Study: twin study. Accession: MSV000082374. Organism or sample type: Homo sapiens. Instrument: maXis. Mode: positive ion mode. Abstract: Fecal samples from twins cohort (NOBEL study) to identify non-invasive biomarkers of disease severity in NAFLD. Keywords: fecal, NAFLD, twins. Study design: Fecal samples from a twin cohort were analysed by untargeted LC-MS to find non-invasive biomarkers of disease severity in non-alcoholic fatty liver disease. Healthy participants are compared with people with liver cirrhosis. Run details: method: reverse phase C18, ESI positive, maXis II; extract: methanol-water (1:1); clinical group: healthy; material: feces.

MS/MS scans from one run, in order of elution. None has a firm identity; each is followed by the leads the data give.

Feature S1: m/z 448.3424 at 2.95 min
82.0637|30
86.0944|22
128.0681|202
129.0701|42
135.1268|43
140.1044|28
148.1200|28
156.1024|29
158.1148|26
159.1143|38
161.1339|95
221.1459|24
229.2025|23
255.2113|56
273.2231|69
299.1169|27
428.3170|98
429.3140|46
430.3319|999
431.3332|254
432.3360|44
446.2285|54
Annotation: Composition C27H46NO4+; not identified further. A better scan would help confirm this.

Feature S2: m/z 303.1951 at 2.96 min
81.0657|97
117.0746|80
143.0849|170 [C11H11+ (loss of C8H16O3)]
159.1143|175
183.1214|82
193.1336|77
195.1297|90
197.1295|78
199.1505|329
200.1467|92
225.1243|136
227.1434|263
228.1557|90
229.1600|101
239.1793|359 [C18H23+ (loss of CH2O2 + H2O)]
240.0950|71
245.1485|276
257.1896|999 [C18H25O+ (loss of CH2O2)]
258.1969|179 [C18H26O+•]
285.1840|895 [C19H25O2+ (loss of H2O)]
286.1877|265
303.1951|906 [C19H27O3+ (precursor)]
Annotation: Composition C19H27O3+; not identified further. A better scan would help confirm this.

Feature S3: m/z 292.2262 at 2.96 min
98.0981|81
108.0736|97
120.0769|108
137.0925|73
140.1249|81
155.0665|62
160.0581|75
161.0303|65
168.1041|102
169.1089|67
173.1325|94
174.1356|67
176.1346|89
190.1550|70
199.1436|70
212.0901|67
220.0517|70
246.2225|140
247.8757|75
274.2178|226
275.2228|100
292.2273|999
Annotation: Ion C18H30NO2+, likely [M+H]+ of C18H29NO2; structure open.

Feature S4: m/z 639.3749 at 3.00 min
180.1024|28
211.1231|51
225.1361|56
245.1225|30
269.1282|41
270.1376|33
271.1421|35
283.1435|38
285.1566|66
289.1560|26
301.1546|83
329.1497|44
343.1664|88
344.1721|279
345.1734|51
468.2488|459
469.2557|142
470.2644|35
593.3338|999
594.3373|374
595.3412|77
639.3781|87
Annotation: Ion C35H51N4O7+, likely [M+H]+ of C35H50N4O7; structure open.

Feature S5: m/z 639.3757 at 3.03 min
130.0632|121
185.1072|127 [C12H13N2+]
186.1184|110
211.1236|257
226.1348|97
242.1478|94 [C11H20N3O3+]
301.1526|174 [C17H21N2O3+]
315.0702|102 [C14H11N4O5+]
334.1846|171 [C15H28NO7+]
343.1540|166 [C21H19N4O+]
344.1744|243 [C22H22N3O+]
345.1723|141 [C23H23NO2+•]
359.1568|127 [C19H23N2O5+]
387.1894|116 [C21H27N2O5+]
396.2412|97
468.2495|814 [C28H36O6+•]
469.2438|381 [C25H33N4O5+ (loss of C10H18O2)]
512.2830|102 [C29H40N2O6+•]
539.8019|102
593.3348|999
594.3250|268 [C34H46N2O7+•]
606.7994|119
Annotation: Ion C35H51N4O7+, likely [M+H]+ of C35H50N4O7; structure open. Likely class: Tetrapyrroles and derivatives. A better scan would help confirm this.

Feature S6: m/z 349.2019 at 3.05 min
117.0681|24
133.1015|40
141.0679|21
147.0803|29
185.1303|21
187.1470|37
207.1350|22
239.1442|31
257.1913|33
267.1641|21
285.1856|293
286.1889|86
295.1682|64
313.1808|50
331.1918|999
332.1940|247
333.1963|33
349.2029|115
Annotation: Tentative composition C20H29O5+. A better scan would help confirm this.

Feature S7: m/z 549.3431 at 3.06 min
136.0757|97 [C8H10NO+]
164.0688|80 [C9H10NO2+]
195.0957|121
198.1116|150 [C10H16NO3+]
209.1133|159 [C10H15N3O2+•]
210.1158|181
211.1200|97 [C11H17NO3+•]
224.1365|92 [C11H18N3O2+]
225.1356|368 [C12H19NO3+•]
226.1432|164 [C12H20NO3+]
227.1531|163 [C15H19N2+]
239.1565|152
241.1684|94 [C16H21N2+]
244.0528|82
255.1124|89 [C15H15N2O2+]
271.1468|127 [C21H19+]
285.1571|233 [C17H21N2O2+]
299.1757|946 [C23H23+]
300.1817|968 [C18H24N2O2+•]
301.1860|296
425.2627|163 [C25H35N3O3+•]
549.3434|999 [C32H45N4O4+ (precursor)]
Annotation: Ion C32H45N4O4+, likely [M+H]+ of C32H44N4O4; structure open. A better scan would help confirm this.

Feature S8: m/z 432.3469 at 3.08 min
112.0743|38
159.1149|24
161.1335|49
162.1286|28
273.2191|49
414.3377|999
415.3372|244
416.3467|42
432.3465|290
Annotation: Composition C27H46NO3+; not identified further. A better scan would help confirm this.

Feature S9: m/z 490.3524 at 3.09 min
81.0662|66
95.0835|67
107.0865|54
119.0834|105
133.0985|45
145.0984|44
147.0784|50 [C10H11O+]
147.1149|235 [C11H15+]
159.1174|70
161.1289|235
162.1325|71
255.2121|156
273.2195|333 [C19H29O+]
274.2250|133
412.3207|323 [C27H42NO2+ (loss of C2H6O3)]
413.3240|103
430.3311|651 [C27H44NO3+ (loss of C2H4O2)]
431.3334|191
432.3377|46
443.3215|90
472.3450|123
490.3519|999 [C29H48NO5+ (precursor)]
Annotation: Tentative composition C29H48NO5+. A better scan would help confirm this.
Possible structures for C29H47NO5 [M+H]+ (probability): CC(=O)OC1CC2C3CCC4C(=O)C(O)CCC4(C)C3CCC2(C)C1C(C)C1NCC(C)CC1O 0.08; CC(=O)OC1CC(CO)CNC12OC1CC3C4CCC5CC(O)CCC5(C)C4CCC3(C)C1C2C (in silico) 0.03; other 0.89

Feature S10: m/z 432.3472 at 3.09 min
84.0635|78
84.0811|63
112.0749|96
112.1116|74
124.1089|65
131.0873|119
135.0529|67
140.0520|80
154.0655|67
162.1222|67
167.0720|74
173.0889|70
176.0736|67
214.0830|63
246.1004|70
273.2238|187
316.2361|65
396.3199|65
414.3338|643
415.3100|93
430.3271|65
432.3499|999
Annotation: Mass differences fit H2O to 414.3338. Tentative formulas, best first: C27H46NO3+ (35% of fragment height). The first would be C27H45NO3 as [M+H]+. If C27H46NO3+: fragment formulas: 414.3338 C27H44NO2+, 112.1116 C7H14N+, 112.0749 C6H10NO+, 84.0811 C5H10N+. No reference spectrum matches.

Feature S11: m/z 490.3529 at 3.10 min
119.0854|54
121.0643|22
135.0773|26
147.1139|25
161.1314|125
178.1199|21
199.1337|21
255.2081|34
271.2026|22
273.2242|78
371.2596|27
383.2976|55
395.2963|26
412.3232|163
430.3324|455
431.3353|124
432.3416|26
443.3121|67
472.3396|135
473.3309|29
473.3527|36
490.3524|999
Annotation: Ion C29H48NO5+, likely [M+H]+ of C29H47NO5; structure open.

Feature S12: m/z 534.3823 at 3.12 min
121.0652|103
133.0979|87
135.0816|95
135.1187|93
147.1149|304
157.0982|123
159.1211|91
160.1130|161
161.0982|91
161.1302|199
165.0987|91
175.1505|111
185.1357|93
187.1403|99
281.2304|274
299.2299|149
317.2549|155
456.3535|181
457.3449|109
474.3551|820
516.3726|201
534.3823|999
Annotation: No formula scored well. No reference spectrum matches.

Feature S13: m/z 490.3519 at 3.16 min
79.0513|103
110.0644|167
121.0621|204
133.1011|293 [C10H13+]
140.1052|112 [C8H14NO+]
147.1126|92
151.1232|95
161.1273|282
162.1293|145
179.1304|103 [C11H17NO+•]
187.1433|92
221.1467|95
255.2099|399 [C19H27+]
256.2100|100
271.2008|154
273.2209|310 [C19H29O+]
383.2939|179 [C26H39O2+ (loss of C3H9NO3)]
384.2998|98
412.3221|181
430.3290|999 [C27H44NO3+ (loss of C2H4O2)]
472.3475|299
490.3519|974 [C29H48NO5+ (precursor)]
Annotation: Tentative composition C29H48NO5+. Likely class: Steroids and steroid derivatives.

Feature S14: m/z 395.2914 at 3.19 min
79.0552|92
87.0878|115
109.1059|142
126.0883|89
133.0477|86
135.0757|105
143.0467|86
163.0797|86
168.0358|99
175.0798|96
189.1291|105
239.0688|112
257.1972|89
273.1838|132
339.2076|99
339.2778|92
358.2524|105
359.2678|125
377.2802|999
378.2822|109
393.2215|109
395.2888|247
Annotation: Tentative composition C22H39N2O4+. A better scan would help confirm this.

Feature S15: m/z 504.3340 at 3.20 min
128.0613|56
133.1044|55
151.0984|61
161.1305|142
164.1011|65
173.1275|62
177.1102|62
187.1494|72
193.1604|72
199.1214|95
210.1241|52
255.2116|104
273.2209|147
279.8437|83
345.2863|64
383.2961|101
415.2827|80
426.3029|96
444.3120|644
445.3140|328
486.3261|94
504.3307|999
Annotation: Tentative composition C29H46NO6+. A better scan would help confirm this.
